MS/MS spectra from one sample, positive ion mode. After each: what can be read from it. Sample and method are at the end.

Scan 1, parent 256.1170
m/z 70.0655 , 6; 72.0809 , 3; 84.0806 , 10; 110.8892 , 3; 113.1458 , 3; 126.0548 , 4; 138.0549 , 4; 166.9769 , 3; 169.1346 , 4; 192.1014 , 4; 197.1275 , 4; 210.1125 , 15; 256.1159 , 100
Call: Mass differences fit CH2O2 to 210.1125, CH2O2 + H2O to 192.1014. Formula candidates: C12H18NO5+, score 0.70. Top candidate: [M+H]+ of C12H17NO5. If C12H18NO5+: main product ions: 210.1125 C11H16NO3+, 192.1014 C11H14NO2+, 138.0549 C7H8NO2+, 126.0548 C6H8NO2+, 84.0806 C5H10N+, 72.0809 C4H10N+, 70.0655 C4H8N+. RT = 33 s

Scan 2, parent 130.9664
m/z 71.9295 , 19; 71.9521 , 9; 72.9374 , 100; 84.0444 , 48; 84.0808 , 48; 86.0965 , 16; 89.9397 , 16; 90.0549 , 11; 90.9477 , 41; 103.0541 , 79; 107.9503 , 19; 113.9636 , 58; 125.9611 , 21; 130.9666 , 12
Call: Likely iron adduct ion: FeC2H5NO2+. (p = 0.97). RT = 34 s

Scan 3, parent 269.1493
m/z 55.0547 , 6 "C4H7+"; 69.0451 , 17 "C3H5N2+"; 82.0652 , 9 "C5H8N+ (C8H13NO4 lost)"; 84.0807 , 6 "C5H10N+ (C8H11NO4 lost)"; 101.0598 , 15 "C5H9O2+ (C8H12N2O2 lost)"; 110.0714 , 11; 156.0767 , 5; 157.0609 , 4 "C6H9N2O3+ (C7H12O lost)"; 168.0653 , 4 "C8H10NO3+ (C5H11NO lost)"; 169.0971 , 18 "C8H13N2O2+ (C5H8O2 lost)"; 209.1292 , 5 "C11H17N2O2+ (C2H4O2 lost)"; 209.2218 , 3; 251.1387 , 4 "C13H19N2O3+ (H2O lost)"; 269.1502 , 100 "C13H21N2O4+ (precursor)"
Call: Ion formula probably C13H21N2O4+. This ion alone may not settle the call. (p = 0.86). RT = 34 s

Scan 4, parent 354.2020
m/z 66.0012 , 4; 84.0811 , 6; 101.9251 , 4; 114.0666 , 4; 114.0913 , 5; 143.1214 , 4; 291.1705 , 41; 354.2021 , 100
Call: Small ions: 114.0913 C6H12NO+, 84.0811 C5H10N+. Formula candidates: C17H28N3O5+, score 0.41. RT = 34 s

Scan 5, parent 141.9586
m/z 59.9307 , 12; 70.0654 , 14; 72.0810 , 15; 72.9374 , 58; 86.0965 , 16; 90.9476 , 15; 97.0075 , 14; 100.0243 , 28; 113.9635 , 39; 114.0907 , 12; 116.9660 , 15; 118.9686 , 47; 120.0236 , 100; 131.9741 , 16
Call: Likely iron adduct ion: FeC3H4NO2+. (p = 0.97). RT = 34 s

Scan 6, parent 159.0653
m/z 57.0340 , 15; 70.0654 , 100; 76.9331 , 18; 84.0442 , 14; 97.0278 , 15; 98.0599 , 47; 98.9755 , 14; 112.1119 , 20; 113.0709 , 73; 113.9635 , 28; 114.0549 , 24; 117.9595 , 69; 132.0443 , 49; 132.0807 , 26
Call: Small ions: 114.0549 C5H8NO2+, 113.0709 C5H9N2O+, 84.0442 C4H6NO+, 57.0340 C3H5O+. RT = 34 s

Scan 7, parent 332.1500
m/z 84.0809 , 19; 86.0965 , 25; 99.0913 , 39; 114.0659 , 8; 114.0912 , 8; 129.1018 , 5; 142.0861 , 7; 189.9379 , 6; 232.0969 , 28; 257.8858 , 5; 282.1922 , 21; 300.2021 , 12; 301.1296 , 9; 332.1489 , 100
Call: Ion formula probably C18H22NO5+. This scan alone may not settle the call. RT = 35 s

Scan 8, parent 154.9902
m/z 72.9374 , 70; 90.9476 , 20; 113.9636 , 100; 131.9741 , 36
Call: Likely inorganic or metal-containing ion. (p = 0.80). RT = 35 s

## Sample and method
Source: Rattus norvegicus
Instrument: Q Exactive
Study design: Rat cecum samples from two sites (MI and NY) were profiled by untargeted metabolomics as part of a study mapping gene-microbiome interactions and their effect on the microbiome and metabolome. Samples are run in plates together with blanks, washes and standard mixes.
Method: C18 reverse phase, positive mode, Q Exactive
Material: cecum
Extract: 50% MeOH
Setting: site MI
Dataset: CMI - SEED - Cecum Metabolomics
